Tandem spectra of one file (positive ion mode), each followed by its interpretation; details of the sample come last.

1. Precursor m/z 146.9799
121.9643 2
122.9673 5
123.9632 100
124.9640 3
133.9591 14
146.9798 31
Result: Reads as inorganic or metal-containing ion. tR 627 s.

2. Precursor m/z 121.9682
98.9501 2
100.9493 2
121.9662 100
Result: Reads as inorganic or metal-containing ion. This scan alone may not settle the call. tR 614 s.

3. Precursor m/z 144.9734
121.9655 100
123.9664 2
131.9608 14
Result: Reads as inorganic or metal-containing ion. tR 630 s.

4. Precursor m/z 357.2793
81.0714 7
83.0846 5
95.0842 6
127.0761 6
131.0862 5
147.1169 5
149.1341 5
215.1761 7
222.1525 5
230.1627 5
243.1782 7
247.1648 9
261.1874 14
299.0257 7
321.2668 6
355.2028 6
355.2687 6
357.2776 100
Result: Composition C24H37O2+; not identified further. This scan alone may not settle the call. tR 616 s.

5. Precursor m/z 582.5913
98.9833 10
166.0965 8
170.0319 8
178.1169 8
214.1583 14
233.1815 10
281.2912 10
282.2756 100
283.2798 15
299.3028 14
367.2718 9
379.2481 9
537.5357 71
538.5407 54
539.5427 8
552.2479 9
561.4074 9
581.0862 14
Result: Best ion formula, uncertain: C36H76N3O2+. This scan alone may not settle the call. tR 629 s.

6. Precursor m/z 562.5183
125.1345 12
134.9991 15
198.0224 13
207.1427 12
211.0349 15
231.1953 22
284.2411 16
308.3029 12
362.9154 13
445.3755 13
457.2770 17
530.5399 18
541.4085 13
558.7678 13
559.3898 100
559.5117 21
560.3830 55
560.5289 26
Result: Composition C36H68NO3+; not identified further. This scan alone may not settle the call. Much of the strong signal is not assigned to this ion. tR 611 s.

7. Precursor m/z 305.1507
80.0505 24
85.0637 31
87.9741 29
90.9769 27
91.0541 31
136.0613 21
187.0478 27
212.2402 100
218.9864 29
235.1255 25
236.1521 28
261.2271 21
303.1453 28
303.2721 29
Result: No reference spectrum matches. No confident formula. Low-mass fragments fit 91.0541 C7H7+. Possible markers: 91.0541 (benzyl or tropylium). tR 604 s.

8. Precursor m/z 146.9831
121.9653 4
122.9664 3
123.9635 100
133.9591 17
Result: Reads as inorganic or metal-containing ion. tR 617 s.

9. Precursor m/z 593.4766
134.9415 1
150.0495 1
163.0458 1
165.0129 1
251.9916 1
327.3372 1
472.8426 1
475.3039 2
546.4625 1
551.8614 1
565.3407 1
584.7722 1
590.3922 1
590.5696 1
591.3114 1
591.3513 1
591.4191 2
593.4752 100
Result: Best ion formula, uncertain: C36H65O6+. This scan alone may not settle the call. tR 616 s.

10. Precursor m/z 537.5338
281.2955 13
282.2791 100 C18H36NO+
283.2839 24
284.2856 4
299.3068 15
300.3089 9
327.3328 2
537.5344 43 C34H69N2O2+ (precursor)
Result: Ion C34H69N2O2+, likely [M+H]+ of C34H68N2O2; structure open. This scan alone may not settle the call. tR 629 s.
Possible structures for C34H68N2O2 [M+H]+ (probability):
  N-[2-(hexadecanoylamino)ethyl]hexadecanamide, CCCCCCCCCCCCCCCC(=O)NCCNC(=O)CCCCCCCCCCCCCCC (0.45)
  not listed (0.55)

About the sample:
Species: Homo sapiens
Acquired on: maXis
Study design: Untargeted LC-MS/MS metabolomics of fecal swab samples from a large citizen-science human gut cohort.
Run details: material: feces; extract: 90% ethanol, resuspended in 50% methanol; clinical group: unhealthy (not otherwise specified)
Data set: AmericanGut3K dataset
Repository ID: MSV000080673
